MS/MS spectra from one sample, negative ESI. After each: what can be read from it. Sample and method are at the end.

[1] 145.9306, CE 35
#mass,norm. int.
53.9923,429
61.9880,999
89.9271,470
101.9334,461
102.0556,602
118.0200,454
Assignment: Likely inorganic or metal-containing ion. A better scan would help confirm this. (p = 0.78). RT 84 s.

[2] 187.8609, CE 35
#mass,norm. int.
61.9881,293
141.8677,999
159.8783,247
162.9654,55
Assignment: Likely inorganic or metal-containing ion. (p = 0.80). RT 82 s.

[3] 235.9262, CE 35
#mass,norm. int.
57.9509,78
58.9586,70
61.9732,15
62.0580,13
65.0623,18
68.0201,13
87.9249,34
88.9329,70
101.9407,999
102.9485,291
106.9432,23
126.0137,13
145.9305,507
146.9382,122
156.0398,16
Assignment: Likely inorganic or metal-containing ion. (p = 0.80). RT 83 s.

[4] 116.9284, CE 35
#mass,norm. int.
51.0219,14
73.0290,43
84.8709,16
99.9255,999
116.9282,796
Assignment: Likely inorganic or metal-containing ion. (p = 0.65). RT 82 s.

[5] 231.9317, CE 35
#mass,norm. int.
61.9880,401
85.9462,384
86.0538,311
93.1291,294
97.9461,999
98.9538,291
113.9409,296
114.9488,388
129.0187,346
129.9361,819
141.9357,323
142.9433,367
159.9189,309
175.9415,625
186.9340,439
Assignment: Likely inorganic or metal-containing ion. (p = 0.80). RT 82 s.

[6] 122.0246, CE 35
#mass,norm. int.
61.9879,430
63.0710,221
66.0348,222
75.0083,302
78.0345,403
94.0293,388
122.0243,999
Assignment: Ion formula C6H4NO2-; adduct and structure open. Class: Pyridines and derivatives. (p = 1.00). RT 83 s.
Peaks: 122.0243 = C6H4NO2- precursor; 94.0293 = C5H4NO- (loss of CO); 78.0345 = C5H4N- (loss of CO2); 66.0348 = C4H4N- (loss of C2O2)

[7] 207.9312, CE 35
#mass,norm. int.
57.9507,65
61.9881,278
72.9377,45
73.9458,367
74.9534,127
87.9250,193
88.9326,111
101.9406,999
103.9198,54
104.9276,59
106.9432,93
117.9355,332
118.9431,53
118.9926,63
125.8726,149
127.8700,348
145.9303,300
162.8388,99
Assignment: Likely inorganic or metal-containing ion. (p = 0.80). RT 83 s.

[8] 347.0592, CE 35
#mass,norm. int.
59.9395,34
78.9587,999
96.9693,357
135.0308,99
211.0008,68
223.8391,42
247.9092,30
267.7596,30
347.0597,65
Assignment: [M-H]- of C10H14N5O7P, probably adenosine 5'-monophosphate, Nc1ncnc2c1ncn2C1OC(COP(=O)(O)O)C(O)C1O. Class: Purine nucleotides. What was isolated is the M+1 isotope of that ion. (p = 0.80) The spectrum may be mixed. RT 82 s.

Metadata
Organism: Vibrio cholerae
Instrument: Thermo Fusion Orbitrap
Strain: N16961 background
Material: bacterial cells
Method: rp neg
Run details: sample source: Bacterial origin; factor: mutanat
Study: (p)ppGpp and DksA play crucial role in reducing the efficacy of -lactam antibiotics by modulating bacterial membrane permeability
